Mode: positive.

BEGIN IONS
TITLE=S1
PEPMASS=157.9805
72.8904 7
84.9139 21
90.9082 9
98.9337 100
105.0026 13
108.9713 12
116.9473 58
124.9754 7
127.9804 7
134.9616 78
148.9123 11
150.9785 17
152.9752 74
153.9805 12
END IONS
Reads as inorganic or metal-containing ion. (p = 0.80). Elutes at 0.2 min.

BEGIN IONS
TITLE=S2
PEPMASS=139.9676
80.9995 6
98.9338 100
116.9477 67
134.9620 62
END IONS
Reads as inorganic or metal-containing ion. (p = 0.80). Elutes at 0.2 min.

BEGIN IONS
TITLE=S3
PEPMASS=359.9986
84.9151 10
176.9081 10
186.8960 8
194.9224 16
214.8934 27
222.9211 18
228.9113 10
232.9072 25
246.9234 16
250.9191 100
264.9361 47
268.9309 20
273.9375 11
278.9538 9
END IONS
Reads as inorganic or metal-containing ion. (p = 0.80). Elutes at 0.2 min.

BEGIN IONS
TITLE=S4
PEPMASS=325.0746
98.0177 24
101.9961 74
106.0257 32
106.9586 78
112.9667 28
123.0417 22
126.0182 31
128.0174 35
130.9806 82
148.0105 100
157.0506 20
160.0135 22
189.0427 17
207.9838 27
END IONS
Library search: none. No confident formula. Fragments with one fitting formula: 157.0506 C8H5N4+, 126.0182 C5H4NO3+. Elutes at 0.8 min.

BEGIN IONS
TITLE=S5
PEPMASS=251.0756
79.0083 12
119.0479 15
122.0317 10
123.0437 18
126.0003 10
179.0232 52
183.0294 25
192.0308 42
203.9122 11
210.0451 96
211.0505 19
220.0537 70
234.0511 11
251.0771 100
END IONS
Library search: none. No confident formula. Losses from the precursor: C5H7NO3 to 122.0317. Elutes at 1.5 min.

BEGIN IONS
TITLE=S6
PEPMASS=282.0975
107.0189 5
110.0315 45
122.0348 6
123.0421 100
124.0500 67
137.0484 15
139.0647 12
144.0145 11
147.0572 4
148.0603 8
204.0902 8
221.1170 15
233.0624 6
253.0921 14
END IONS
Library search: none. No confident formula. Fragments with one fitting formula: 148.0603 C5H10NO4+, 124.0500 C5H6N3O+, 122.0348 C5H4N3O+. Elutes at 1.8 min.

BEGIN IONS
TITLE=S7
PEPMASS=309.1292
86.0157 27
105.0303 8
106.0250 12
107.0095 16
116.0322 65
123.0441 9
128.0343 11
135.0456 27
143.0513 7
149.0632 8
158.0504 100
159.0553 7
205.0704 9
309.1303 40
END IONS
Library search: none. No confident formula. Fragments with one fitting formula: 128.0343 C5H6NO3+, 123.0441 C7H7O2+. Elutes at 2.6 min.

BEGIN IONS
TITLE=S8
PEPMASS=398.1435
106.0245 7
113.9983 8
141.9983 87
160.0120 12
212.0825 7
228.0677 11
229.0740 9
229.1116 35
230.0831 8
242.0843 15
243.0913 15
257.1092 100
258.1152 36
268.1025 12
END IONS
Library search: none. Candidate ion formulas, none certain: C18H23F2N3O3P+ 0.67. If right, neutral C18H22F2N3O3P, [M+H]+. Under C18H23F2N3O3P+: peaks explained: 243.0913 C17H11N2+, 229.0740 C9H14N2O3P+. Elutes at 2.7 min.

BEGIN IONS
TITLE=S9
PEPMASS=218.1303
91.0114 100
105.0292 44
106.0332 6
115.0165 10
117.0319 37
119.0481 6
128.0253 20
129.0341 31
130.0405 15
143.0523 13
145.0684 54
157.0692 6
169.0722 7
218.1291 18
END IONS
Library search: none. No confident formula. Fragments with one fitting formula: 130.0405 C7H4N3+. Elutes at 2.9 min.

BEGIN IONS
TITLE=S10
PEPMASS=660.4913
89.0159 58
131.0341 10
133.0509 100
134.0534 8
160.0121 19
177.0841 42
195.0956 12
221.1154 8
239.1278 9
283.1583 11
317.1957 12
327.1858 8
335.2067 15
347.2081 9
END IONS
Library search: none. No confident formula. Fragments with one fitting formula: 133.0509 C6H5N4+, 131.0341 C5H7O4+. Elutes at 3.3 min.

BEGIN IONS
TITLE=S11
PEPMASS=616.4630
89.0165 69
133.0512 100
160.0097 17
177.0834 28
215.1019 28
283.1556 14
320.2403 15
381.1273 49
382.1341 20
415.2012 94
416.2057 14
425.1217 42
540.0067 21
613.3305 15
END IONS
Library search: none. No confident formula. Fragments with one fitting formula: 133.0512 C6H5N4+. Elutes at 3.3 min.

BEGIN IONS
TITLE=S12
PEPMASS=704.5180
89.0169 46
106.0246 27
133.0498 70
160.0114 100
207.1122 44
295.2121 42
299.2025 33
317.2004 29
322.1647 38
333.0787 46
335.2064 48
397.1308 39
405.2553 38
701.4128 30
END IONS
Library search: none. No confident formula. Fragments with one fitting formula: 133.0498 C5H9O4+. Elutes at 3.4 min.

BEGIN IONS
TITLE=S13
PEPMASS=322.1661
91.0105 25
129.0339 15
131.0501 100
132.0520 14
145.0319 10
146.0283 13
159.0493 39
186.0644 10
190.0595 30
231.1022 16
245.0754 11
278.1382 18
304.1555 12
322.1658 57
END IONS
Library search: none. No confident formula. Losses from the precursor: H2O to 304.1555, C3H9NO2 to 231.1022. Elutes at 3.4 min.

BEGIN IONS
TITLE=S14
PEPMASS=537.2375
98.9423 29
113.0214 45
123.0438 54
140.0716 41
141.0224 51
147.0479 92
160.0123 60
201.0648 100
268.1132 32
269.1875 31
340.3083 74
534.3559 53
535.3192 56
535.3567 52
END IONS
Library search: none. No confident formula. Fragments with one fitting formula: 123.0438 C7H7O2+. Elutes at 3.4 min.

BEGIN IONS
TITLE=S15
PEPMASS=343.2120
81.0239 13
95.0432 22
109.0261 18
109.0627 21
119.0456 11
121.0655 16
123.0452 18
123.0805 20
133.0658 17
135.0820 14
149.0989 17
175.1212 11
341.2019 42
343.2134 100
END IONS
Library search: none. No confident formula. Fragments with one fitting formula: 123.0805 C8H11O+. Elutes at 3.5 min.

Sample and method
Sample origin: Pseudo-nitzschia multistriata
Instrument: impact HD
Study design: and exo-metabolomes of different Pseudo-nitzschia multistriata diatom strains were profiled by LC-MS/MS. Cell pellets (endometabolome) and culture medium extracts (exometabolome) from many strains were analysed, together with medium blanks and QC runs.
Extract: methanol; C18 solid phase extraction
Material: culture supernatant (exometabolome)
Title: Pseudo-nitzschia multistriata
